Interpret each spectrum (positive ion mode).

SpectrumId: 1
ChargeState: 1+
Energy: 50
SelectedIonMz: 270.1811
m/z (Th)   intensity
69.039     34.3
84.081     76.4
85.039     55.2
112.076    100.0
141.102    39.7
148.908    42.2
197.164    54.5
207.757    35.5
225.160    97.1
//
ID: Ion formula probably C13H24N3O3+. This scan alone may not settle the call. Confidence 0.83. Retention 1055 s.
Assigned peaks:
  225.160 = C12H21N2O2+ (loss of CH3NO)
  197.164 = C11H21N2O+ (loss of C2H3NO2)
  141.102 = C7H13N2O+
  112.076 = C6H10NO+
  85.039 = C3H5N2O+
  84.081 = C5H10N+

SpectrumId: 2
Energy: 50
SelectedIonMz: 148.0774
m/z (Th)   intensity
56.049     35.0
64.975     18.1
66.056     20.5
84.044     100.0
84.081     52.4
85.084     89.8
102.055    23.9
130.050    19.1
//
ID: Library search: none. No formula scored well. Fragments with one fitting formula: 84.081 C5H10N+, 56.049 C3H6N+. Often a marker: 84.081 (lysine or pipecolate immonium); isomers are possible. The spectrum may be mixed. Retention 1060 s.

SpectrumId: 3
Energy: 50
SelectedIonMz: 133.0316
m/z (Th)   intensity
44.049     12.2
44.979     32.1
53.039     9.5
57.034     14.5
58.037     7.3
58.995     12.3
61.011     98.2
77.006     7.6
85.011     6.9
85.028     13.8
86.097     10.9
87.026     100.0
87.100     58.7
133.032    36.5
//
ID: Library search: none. No formula scored well. Neutral losses: CH2O2 to 87.026. Fragments with one fitting formula: 85.028 C4H5O2+, 57.034 C3H5O+, 53.039 C4H5+. The spectrum may be mixed. Retention 1060 s.

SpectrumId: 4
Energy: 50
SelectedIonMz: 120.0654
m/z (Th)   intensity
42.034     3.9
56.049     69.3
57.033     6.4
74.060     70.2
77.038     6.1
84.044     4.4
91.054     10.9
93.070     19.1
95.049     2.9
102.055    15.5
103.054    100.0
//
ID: Composition C4H10NO3+; not identified further. Class: Carboxylic acids and derivatives. Confidence 1.00. Retention 1058 s.
Assigned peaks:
  102.055 = C4H8NO2+ (loss of H2O)
  84.044 = C4H6NO+ (loss of 2 H2O)
  74.060 = C3H8NO+ (loss of CH2O2)
  57.033 = C3H5O+ (loss of CH5NO2)
  56.049 = C3H6N+ (loss of CH2O2 + H2O)

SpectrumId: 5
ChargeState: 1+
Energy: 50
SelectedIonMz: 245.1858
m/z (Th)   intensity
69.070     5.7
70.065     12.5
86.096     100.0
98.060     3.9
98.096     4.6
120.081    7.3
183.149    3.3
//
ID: [M+H]+ of C12H24N2O3; a weak lead is H-Leu-Ile-OH, CCC(C)C(NC(=O)C(N)CC(C)C)C(=O)O or something close to it. Confidence 0.57. Retention 1060 s.
Assigned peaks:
  120.081 = C8H10N+
  98.096 = C6H12N+
  86.096 = C5H12N+
  70.065 = C4H8N+
  69.070 = C5H9+

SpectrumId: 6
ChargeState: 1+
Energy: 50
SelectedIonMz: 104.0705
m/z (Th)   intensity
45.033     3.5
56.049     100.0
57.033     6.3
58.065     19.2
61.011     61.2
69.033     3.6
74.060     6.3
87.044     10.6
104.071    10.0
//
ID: Likely formula C4H9NO2 ([M+H]+, ion C4H10NO2+). Confidence 0.86. Retention 1055 s.
Structure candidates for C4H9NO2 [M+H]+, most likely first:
  0.11 (3-aminooxetan-3-yl)methanol, NC1(CO)COC1
  0.89 other
Assigned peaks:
  104.071 = C4H10NO2+ precursor
  87.044 = C4H7O2+ (loss of NH3)
  74.060 = C3H8NO+ (loss of CH2O)
  58.065 = C3H8N+ (loss of CH2O2)
  57.033 = C3H5O+ (loss of CH5NO)
  56.049 = C3H6N+ (loss of CH4O2)

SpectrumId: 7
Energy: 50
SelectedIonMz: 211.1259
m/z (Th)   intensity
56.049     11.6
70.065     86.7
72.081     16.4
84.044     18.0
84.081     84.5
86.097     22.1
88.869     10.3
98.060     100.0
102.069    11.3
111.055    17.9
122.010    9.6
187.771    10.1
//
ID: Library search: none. No formula scored well. Fragments with one fitting formula: 86.097 C5H12N+, 84.081 C5H10N+, 72.081 C4H10N+, 70.065 C4H8N+, 56.049 C3H6N+. Often a marker: 86.097 (leucine or isoleucine immonium), 84.081 (lysine or pipecolate immonium), 70.065 (proline immonium); isomers are possible. The spectrum may be mixed. Retention 1054 s.

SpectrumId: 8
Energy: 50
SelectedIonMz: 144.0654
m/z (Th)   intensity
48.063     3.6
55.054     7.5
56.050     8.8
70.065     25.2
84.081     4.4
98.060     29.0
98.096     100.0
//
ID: Likely formula C6H9NO3 ([M+H]+, ion C6H10NO3+). Much of the strong signal is not assigned to this ion. The spectrum may be mixed. Retention 1059 s.

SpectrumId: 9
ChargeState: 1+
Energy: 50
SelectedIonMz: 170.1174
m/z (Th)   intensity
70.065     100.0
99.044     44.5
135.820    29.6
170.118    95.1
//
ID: Likely formula C9H15NO2 ([M+H]+, ion C9H16NO2+). Confidence 0.71. Retention 1055 s.
Assigned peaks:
  170.118 = C9H16NO2+ precursor
  99.044 = C5H7O2+ (loss of C4H9N)
  70.065 = C4H8N+

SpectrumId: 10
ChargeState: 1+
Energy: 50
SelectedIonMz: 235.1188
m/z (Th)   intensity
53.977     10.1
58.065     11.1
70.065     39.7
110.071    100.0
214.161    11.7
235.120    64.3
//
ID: Likely Cyclo(his-pro), O=C1C(Cc2cnc[nH]2)N=C(O)C2CCCN12 (C11H14N4O2, [M+H]+). Confidence 0.90. Retention 1057 s.
Structure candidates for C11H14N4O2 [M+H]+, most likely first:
  0.90 Cyclo(his-pro), O=C1C(Cc2cnc[nH]2)N=C(O)C2CCCN12
  0.10 other
Assigned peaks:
  235.120 = C11H15N4O2+ precursor
  110.071 = C5H8N3+ histidine immonium
  70.065 = C4H8N+ pyrrolinium (proline/pyrrolidine immonium)
  58.065 = C3H8N+

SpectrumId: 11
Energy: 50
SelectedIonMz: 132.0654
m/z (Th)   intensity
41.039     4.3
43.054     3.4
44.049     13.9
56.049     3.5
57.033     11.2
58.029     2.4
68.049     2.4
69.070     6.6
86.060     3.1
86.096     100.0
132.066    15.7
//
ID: Composition C5H10NO3+; not identified further. Much of the strong signal is not assigned to this ion. The spectrum may be mixed. Retention 1060 s.

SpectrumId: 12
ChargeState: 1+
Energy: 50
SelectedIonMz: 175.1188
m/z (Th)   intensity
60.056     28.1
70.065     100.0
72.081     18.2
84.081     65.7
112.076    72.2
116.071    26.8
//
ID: Likely Arginine, NC(N)=NCCCC(N)C(=O)O (C6H14N4O2, [M+H]+). Confidence 0.79. The spectrum may be mixed. Retention 1059 s.
Structure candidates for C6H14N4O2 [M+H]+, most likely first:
  0.79 Arginine, NC(N)=NCCCC(N)C(=O)O
  0.21 other
Assigned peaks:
  116.071 = C5H10NO2+ from *CCCC(N)C(=O)O
  84.081 = C5H10N+ (loss of CH5N3O2)
  72.081 = C4H10N+
  70.065 = C4H8N+

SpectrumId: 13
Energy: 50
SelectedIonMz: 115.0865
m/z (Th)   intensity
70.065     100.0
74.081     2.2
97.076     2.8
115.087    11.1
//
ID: Composition C5H11N2O+; not identified further. Class: Carboxylic acids and derivatives. Confidence 1.00. Retention 1061 s.
Structure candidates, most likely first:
  0.30 Ornithine, NCCCC(N)C(=O)O as [M+H-H2O]+
  0.06 prolinamide, NC(=O)C1CCCN1 as [M+H]+
  0.04 3-aminopiperidin-2-one, NC1CCCNC1=O as [M+H]+
  0.60 other
Assigned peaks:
  115.087 = C5H11N2O+ precursor
  70.065 = C4H8N+ (loss of CH3NO)

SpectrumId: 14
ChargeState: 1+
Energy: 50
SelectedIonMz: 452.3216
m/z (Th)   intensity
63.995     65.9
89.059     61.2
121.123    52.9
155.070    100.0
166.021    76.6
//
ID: Likely Bis[2-(2-butoxyethoxy)ethyl] hexandioate, CCCCOCCOCCOC(=O)CCCCC(=O)OCCOCCOCCCC or a close isomer (C22H42O8, [M+NH4]+). This scan alone may not settle the call. Confidence 0.77. Retention 1058 s.
Structure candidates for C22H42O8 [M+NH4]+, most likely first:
  0.47 Bis[2-(2-butoxyethoxy)ethyl] hexandioate, CCCCOCCOCCOC(=O)CCCCC(=O)OCCOCCOCCCC
  0.07 bis[2-(2-butoxyethoxy)ethyl] 3-methylpentanedioate, CCCCOCCOCCOC(=O)CC(C)CC(=O)OCCOCCOCCCC
  0.04 bis[2-(2-butoxyethoxy)ethyl] 2,3-dimethylbutanedioate, CCCCOCCOCCOC(=O)C(C)C(C)C(=O)OCCOCCOCCCC
  0.03 bis[2-(2-butoxyethoxy)ethyl] 2-methylpentanedioate, CCCCOCCOCCOC(=O)CCC(C)C(=O)OCCOCCOCCCC
  0.39 other
Assigned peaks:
  155.070 = C8H11O3+
  89.059 = C4H9O2+
  63.995 = C4O+•

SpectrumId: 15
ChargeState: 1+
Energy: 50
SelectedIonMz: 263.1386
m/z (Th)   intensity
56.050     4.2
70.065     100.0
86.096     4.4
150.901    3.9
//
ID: Ion formula probably C14H19N2O3+. Confidence 0.80. Retention 1054 s.
Assigned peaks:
  86.096 = C5H12N+
  70.065 = C4H8N+
  56.050 = C3H6N+

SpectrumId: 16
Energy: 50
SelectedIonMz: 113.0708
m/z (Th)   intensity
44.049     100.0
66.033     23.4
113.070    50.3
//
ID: Composition C5H9N2O+; not identified further. This scan alone may not settle the call. Confidence 0.94. Retention 1058 s.
Assigned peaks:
  113.070 = C5H9N2O+ precursor
  66.033 = C4H4N+ (loss of CH5NO)
  44.049 = C2H6N+ (loss of C3H3NO)

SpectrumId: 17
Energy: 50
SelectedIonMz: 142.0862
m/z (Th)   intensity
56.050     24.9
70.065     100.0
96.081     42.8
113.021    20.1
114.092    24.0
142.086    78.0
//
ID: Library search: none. No formula scored well. Neutral losses: CO to 114.092, CH2O2 to 96.081. Fragments with one fitting formula: 96.081 C6H10N+, 70.065 C4H8N+. Often a marker: 70.065 (proline immonium); isomers are possible. Retention 1061 s.

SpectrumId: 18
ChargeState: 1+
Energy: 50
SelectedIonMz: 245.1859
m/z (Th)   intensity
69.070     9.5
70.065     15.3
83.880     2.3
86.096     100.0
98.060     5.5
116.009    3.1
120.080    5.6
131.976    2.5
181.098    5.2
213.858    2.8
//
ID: [M+H]+ of C12H24N2O3; a weak lead is H-Leu-Ile-OH, CCC(C)C(NC(=O)C(N)CC(C)C)C(=O)O or something close to it. Class: Carboxylic acids and derivatives. Confidence 0.57. Retention 1055 s.
Assigned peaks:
  120.080 = C8H10N+
  98.060 = C5H8NO+
  86.096 = C5H12N+
  70.065 = C4H8N+
  69.070 = C5H9+

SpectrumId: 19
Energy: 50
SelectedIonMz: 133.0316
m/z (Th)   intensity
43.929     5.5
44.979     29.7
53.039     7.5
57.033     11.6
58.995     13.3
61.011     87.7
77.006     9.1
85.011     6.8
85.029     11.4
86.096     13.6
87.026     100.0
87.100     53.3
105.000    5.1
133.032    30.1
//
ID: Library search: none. No formula scored well. Neutral losses: CH2O2 to 87.026. Fragments with one fitting formula: 57.033 C3H5O+, 53.039 C4H5+. The spectrum may be mixed. Retention 1056 s.

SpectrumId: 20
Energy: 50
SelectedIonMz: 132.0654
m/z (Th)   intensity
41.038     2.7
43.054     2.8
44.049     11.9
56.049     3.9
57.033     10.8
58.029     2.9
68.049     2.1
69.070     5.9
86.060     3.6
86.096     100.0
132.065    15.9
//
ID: Composition C5H10NO3+; not identified further. Much of the strong signal is not assigned to this ion. The spectrum may be mixed. Retention 1055 s.

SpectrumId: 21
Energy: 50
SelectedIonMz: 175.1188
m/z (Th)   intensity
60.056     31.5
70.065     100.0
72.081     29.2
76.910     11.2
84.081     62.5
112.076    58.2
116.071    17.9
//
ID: Likely Arginine, NC(N)=NCCCC(N)C(=O)O (C6H14N4O2, [M+H]+). Confidence 0.79. The spectrum may be mixed. Retention 1055 s.
Structure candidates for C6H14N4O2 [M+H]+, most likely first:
  0.79 Arginine, NC(N)=NCCCC(N)C(=O)O
  0.21 other
Assigned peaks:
  116.071 = C5H10NO2+ from *CCCC(N)C(=O)O
  84.081 = C5H10N+ (loss of CH5N3O2)
  72.081 = C4H10N+
  70.065 = C4H8N+

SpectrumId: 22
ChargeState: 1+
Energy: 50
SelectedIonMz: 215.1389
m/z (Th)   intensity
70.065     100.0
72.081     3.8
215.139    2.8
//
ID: Likely H-Pro-Val-OH, CC(C)C(NC(=O)C1CCCN1)C(=O)O or a close isomer (C10H18N2O3, [M+H]+). Class: Carboxylic acids and derivatives. Confidence 0.78. Retention 1059 s.
Structure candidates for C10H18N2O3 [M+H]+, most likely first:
  0.78 H-Pro-Val-OH, CC(C)C(NC(=O)C1CCCN1)C(=O)O
  0.22 other
Assigned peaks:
  215.139 = C10H19N2O3+ precursor
  70.065 = C4H8N+

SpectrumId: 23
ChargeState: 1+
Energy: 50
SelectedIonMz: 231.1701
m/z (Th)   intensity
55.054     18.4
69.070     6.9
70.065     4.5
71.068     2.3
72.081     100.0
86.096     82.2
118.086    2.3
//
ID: [M+H]+ of C11H22N2O3; a weak lead is ValylIsoleucine, CCC(C)C(NC(=O)C(N)C(C)C)C(=O)O or something close to it. Confidence 0.55. Retention 1058 s.
Assigned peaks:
  86.096 = C5H12N+
  72.081 = C4H10N+
  70.065 = C4H8N+
  69.070 = C5H9+
  55.054 = C4H7+

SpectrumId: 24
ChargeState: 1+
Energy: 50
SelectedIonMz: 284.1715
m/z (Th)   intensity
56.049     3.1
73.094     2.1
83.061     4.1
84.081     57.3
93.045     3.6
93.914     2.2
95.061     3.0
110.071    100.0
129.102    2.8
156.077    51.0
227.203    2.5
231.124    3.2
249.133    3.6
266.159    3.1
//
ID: [M+H]+ of C12H21N5O3; a weak lead is Histidinyl-Lysine, NCCCCC(NC(=O)C(N)Cc1c[nH]cn1)C(=O)O or something close to it. Confidence 0.51. Retention 1057 s.
Structure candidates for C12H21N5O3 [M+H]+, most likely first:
  0.33 Histidinyl-Lysine, NCCCCC(NC(=O)C(N)Cc1c[nH]cn1)C(=O)O
  0.14 lysylhistidine, NCCCCC(N)C(=O)NC(Cc1cnc[nH]1)C(=O)O
  0.53 other
Assigned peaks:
  156.077 = C6H10N3O2+
  110.071 = C5H8N3+
  84.081 = C5H10N+
  83.061 = C4H7N2+

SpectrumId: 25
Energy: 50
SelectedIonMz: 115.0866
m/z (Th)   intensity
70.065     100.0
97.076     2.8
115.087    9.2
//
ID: Composition C5H11N2O+; not identified further. Confidence 1.00. Retention 1056 s.
Structure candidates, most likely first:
  0.30 Ornithine, NCCCC(N)C(=O)O as [M+H-H2O]+
  0.08 prolinamide, NC(=O)C1CCCN1 as [M+H]+
  0.03 3-aminopiperidin-2-one, NC1CCCNC1=O as [M+H]+
  0.59 other
Assigned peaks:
  115.087 = C5H11N2O+ precursor
  70.065 = C4H8N+ (loss of CH3NO)

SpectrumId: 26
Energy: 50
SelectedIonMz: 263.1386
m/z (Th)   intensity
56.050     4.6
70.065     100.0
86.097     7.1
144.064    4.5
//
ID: Ion formula probably C14H19N2O3+. Confidence 0.80. Retention 1059 s.
Assigned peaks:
  86.097 = C5H12N+
  70.065 = C4H8N+
  56.050 = C3H6N+

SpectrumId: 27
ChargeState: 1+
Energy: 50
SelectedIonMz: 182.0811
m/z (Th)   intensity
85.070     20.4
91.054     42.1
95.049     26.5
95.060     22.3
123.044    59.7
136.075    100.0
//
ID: Likely Tyrosine, NC(Cc1ccc(O)cc1)C(=O)O (C9H11NO3, [M+H]+). Confidence 0.89. Retention 1057 s.
Structure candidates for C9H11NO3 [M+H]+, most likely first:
  0.89 Tyrosine, NC(Cc1ccc(O)cc1)C(=O)O
  0.11 other
Assigned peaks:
  136.075 = C8H10NO+ tyrosine immonium
  123.044 = C7H7O2+ (loss of C2H5NO)
  95.049 = C6H7O+ from *c1ccc(O)cc1
  91.054 = C7H7+ benzyl/tropylium

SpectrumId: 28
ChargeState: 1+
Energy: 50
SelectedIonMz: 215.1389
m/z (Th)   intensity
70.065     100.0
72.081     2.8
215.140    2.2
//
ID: [M+H]+ of C10H18N2O3; a weak lead is H-Pro-Val-OH, CC(C)C(NC(=O)C1CCCN1)C(=O)O or something close to it. Class: Carboxylic acids and derivatives. Confidence 0.68. Retention 1055 s.
Structure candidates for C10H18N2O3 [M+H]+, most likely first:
  0.36 H-Pro-Val-OH, CC(C)C(NC(=O)C1CCCN1)C(=O)O
  0.64 other
Assigned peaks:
  215.140 = C10H19N2O3+ precursor
  70.065 = C4H8N+

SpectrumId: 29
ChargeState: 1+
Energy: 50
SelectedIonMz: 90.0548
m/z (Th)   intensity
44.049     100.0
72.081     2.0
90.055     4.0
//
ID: [M+H]+ of C3H7NO2; best candidate, uncertain: Alanine, CC(N)C(=O)O. Confidence 0.51. Retention 1057 s.
Structure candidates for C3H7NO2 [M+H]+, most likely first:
  0.51 Alanine, CC(N)C(=O)O
  0.13 Sarcosine, CNCC(=O)O
  0.36 other
Assigned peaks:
  90.055 = C3H8NO2+ precursor
  44.049 = C2H6N+ (loss of CH2O2)

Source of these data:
Organism or sample type: Escherichia coli
Acquired on: Thermo Orbitrap Exploris 240
Time: 0 h
Strain: clinical isolate
Material: culture supernatant
Dose: 4x MIC
Title: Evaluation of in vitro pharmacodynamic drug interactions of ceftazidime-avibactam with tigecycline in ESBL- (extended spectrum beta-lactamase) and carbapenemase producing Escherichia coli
